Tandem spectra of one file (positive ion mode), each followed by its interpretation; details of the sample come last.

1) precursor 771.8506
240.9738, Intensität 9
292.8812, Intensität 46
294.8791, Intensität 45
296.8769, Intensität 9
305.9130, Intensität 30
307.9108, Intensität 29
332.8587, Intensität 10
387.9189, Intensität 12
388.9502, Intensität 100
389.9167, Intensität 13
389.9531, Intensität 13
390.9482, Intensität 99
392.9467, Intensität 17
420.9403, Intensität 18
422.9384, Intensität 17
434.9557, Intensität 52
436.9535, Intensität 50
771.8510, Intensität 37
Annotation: Not annotated. Eluted at 7.0 min.

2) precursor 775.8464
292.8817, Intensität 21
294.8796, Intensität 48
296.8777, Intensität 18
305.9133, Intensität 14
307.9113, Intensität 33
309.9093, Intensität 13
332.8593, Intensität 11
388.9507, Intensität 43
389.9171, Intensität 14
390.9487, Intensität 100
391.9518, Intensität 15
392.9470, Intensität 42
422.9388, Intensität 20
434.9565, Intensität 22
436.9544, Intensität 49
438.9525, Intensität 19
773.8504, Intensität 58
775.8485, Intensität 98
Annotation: No confident match or formula. Eluted at 6.9 min.

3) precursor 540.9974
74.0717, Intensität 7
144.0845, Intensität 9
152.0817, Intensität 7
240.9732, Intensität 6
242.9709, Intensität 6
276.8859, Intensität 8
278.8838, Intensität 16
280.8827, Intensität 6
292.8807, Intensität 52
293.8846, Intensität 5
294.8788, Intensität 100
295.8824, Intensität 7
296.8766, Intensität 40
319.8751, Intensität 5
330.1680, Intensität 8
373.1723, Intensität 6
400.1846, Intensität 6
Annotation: Reads as inorganic or metal-containing ion. Eluted at 7.0 min.

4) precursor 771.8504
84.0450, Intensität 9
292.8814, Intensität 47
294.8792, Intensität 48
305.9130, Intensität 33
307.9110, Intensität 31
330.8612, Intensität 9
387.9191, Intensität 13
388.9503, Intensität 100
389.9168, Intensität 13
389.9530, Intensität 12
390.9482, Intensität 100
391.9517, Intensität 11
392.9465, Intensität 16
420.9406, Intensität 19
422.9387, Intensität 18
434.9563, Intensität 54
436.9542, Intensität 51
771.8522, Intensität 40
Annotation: Low-mass fragments fit 84.0450 C4H6NO+. Eluted at 6.9 min.

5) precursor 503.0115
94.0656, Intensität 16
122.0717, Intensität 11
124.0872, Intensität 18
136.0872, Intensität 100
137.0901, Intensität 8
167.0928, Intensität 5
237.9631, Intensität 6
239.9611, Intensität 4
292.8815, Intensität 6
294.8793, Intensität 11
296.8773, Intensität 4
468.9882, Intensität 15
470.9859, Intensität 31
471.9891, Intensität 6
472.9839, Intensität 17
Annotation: Mass differences fit CH4O to 470.9859. Low-mass fragments fit 94.0656 C6H8N+. Eluted at 6.9 min.

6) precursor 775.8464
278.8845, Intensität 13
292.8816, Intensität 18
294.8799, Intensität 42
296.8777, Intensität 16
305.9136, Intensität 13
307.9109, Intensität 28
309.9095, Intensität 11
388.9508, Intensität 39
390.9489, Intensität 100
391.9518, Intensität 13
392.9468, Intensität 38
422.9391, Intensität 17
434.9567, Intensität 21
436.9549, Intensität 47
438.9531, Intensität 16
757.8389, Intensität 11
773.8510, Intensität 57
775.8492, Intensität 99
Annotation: Unassigned. Eluted at 6.9 min.

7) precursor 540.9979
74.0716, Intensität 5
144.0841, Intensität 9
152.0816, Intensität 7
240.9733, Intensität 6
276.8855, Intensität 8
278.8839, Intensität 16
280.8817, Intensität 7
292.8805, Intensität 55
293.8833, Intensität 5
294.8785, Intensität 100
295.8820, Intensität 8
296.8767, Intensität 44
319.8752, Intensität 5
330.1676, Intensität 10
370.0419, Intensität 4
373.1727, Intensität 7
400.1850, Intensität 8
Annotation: Reads as inorganic or metal-containing ion. Eluted at 7.0 min.

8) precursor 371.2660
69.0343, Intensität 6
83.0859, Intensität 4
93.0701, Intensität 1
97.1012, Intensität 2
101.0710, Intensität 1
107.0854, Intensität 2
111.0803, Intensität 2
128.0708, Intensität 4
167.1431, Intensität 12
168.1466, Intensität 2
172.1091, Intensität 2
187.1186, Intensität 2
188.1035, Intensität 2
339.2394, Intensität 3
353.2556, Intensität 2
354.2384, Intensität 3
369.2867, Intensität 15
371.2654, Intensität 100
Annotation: Mass differences fit NH3 to 354.2384, H2O to 353.2556, CH4O to 339.2394. Low-mass fragments fit 107.0854 C8H11+, 101.0710 C4H9N2O+, 97.1012 C7H13+, 93.0701 C7H9+, 83.0859 C6H11+, 69.0343 C4H5O+. Eluted at 7.1 min.

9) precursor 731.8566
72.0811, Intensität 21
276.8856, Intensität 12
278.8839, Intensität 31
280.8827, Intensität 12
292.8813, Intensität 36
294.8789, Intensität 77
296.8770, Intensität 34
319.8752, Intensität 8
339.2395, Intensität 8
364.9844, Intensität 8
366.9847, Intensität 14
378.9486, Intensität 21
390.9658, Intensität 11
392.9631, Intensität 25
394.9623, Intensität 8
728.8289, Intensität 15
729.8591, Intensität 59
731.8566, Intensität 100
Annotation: Low-mass fragments fit 72.0811 C4H10N+. Eluted at 7.1 min.

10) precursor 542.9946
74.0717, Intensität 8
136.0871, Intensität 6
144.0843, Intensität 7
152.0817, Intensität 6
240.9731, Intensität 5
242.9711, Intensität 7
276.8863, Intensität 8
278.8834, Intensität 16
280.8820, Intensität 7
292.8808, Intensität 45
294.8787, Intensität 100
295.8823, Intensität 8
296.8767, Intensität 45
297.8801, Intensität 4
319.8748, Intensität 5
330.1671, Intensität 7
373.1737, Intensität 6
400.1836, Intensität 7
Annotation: Low-mass fragments fit 152.0817 C7H10N3O+, 136.0871 C7H10N3+, 74.0717 C2H8N3+. Eluted at 7.0 min.

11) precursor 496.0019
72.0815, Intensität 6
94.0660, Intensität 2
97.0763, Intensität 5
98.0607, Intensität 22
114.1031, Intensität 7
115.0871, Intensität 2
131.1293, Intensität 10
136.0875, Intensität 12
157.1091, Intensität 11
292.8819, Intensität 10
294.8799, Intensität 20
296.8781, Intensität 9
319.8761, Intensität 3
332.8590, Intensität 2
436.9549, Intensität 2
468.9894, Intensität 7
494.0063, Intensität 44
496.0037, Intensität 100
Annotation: Mass differences fit HCN to 468.9894. Low-mass fragments fit 131.1293 C5H15N4+, 115.0871 C5H11N2O+, 98.0607 C5H8NO+, 97.0763 C5H9N2+, 94.0660 C6H8N+, 72.0815 C4H10N+. Eluted at 6.9 min.

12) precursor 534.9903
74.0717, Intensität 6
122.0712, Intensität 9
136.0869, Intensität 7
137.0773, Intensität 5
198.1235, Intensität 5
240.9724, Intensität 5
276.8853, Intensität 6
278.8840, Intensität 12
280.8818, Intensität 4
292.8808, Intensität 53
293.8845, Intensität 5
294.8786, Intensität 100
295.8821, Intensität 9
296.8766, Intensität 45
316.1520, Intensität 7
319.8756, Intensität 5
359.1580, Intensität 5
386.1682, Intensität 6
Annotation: Reads as inorganic or metal-containing ion. Eluted at 7.0 min.

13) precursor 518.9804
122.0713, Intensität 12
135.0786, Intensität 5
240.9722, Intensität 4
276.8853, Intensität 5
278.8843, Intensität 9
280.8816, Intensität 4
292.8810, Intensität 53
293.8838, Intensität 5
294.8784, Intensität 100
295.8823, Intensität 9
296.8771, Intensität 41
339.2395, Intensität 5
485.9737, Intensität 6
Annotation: Reads as inorganic or metal-containing ion. Eluted at 7.1 min.

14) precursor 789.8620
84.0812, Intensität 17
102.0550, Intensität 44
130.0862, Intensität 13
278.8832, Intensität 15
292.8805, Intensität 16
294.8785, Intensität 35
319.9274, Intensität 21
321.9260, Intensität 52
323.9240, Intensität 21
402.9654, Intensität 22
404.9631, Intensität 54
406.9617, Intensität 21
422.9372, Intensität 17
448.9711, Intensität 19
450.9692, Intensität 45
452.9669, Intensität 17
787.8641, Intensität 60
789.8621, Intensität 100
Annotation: Low-mass fragments fit 102.0550 C4H8NO2+, 84.0812 C5H10N+. Possible markers: 84.0812 (lysine or pipecolate immonium). Eluted at 7.0 min.

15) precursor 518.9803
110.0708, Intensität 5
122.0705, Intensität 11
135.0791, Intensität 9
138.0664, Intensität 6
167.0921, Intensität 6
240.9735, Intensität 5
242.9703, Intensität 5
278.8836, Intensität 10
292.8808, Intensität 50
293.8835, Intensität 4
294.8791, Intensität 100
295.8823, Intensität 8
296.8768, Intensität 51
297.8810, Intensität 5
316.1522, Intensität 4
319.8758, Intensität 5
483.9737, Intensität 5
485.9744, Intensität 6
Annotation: Reads as inorganic or metal-containing ion. Eluted at 7.0 min.

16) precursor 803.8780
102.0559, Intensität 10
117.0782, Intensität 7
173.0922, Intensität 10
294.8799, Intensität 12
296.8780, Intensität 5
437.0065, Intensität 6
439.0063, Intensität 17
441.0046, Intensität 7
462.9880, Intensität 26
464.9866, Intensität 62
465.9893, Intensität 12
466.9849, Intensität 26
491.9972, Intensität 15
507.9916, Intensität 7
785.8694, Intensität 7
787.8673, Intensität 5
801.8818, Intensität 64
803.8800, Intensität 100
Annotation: Mass differences fit H2O to 785.8694. Low-mass fragments fit 173.0922 C7H13N2O3+, 102.0559 C4H8NO2+. Eluted at 6.9 min.

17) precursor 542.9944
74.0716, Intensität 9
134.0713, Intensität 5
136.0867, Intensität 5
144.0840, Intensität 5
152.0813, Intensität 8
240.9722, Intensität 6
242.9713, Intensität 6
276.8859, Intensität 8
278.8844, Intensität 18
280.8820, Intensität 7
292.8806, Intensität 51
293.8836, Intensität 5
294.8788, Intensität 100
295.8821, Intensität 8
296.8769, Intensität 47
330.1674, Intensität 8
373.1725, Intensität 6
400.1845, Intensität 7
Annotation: Low-mass fragments fit 152.0813 C7H10N3O+, 136.0867 C7H10N3+, 134.0713 C7H8N3+, 74.0716 C2H8N3+. Eluted at 7.0 min.

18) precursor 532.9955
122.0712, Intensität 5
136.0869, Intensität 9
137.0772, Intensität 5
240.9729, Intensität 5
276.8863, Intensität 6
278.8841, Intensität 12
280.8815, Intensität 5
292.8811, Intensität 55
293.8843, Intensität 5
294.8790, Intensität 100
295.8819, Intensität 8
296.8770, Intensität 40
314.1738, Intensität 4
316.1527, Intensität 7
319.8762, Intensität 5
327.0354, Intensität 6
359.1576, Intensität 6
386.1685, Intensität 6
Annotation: Low-mass fragments fit 136.0869 C7H10N3+, 122.0712 C6H8N3+. Eluted at 7.0 min.

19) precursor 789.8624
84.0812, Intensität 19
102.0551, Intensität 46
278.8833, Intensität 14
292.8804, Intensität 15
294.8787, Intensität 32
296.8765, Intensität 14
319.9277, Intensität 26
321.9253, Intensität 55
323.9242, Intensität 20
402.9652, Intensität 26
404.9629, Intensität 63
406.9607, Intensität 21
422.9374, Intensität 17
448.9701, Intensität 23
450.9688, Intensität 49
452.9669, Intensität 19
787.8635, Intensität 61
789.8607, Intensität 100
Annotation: Low-mass fragments fit 102.0551 C4H8NO2+, 84.0812 C5H10N+. Possible markers: 84.0812 (lysine or pipecolate immonium). Eluted at 7.1 min.

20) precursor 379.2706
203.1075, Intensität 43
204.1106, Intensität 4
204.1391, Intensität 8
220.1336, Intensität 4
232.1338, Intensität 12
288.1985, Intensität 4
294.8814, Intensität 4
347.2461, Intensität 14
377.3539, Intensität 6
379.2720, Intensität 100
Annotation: Tentative formulas, best first: C20H35N4O3+ (score 0.44, explains 68%). Eluted at 6.9 min.

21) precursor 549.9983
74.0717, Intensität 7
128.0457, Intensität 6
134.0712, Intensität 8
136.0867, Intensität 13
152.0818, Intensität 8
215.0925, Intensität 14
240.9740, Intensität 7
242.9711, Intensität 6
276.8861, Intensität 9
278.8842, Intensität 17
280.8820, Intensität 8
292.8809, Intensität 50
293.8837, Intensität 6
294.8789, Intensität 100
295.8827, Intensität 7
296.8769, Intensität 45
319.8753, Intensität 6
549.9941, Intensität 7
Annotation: Reads as inorganic or metal-containing ion. Eluted at 7.1 min.

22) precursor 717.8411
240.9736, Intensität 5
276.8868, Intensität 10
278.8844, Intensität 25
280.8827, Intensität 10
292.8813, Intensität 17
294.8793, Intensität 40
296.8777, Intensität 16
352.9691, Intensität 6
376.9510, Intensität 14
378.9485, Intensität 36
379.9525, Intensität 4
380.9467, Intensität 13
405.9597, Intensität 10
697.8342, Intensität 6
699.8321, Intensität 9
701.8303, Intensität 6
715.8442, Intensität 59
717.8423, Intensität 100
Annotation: Mass differences fit H2O to 699.8321, HF to 697.8342. Eluted at 6.9 min.

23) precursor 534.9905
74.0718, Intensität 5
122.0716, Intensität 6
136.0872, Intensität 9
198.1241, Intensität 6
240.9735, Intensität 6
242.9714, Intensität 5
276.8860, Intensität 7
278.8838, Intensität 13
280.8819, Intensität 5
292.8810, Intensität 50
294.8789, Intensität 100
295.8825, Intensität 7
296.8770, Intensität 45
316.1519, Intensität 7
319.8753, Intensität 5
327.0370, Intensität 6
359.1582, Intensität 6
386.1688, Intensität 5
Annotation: Reads as inorganic or metal-containing ion. Eluted at 7.0 min.

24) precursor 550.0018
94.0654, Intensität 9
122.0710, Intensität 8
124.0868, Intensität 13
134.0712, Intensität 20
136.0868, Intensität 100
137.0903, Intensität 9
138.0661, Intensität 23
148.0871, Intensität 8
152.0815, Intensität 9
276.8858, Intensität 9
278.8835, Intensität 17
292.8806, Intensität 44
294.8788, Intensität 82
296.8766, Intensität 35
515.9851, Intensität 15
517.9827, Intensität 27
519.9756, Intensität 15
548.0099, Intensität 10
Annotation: Reads as inorganic or metal-containing ion. A better scan would help confirm this. Eluted at 7.0 min.

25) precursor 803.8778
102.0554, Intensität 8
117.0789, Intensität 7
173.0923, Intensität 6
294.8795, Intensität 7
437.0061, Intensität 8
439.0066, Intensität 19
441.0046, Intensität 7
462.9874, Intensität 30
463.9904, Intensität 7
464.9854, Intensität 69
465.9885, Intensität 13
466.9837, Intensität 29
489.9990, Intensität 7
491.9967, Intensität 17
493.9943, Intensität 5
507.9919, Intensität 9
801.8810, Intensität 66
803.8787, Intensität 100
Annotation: Low-mass fragments fit 173.0923 C7H13N2O3+, 102.0554 C4H8NO2+. Eluted at 7.0 min.

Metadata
Species: Aplysina (sponge)
Method: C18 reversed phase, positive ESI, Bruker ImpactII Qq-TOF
Material: frozen sponge tissue
Extract: dichloromethane-methanol (1:1)
Dataset: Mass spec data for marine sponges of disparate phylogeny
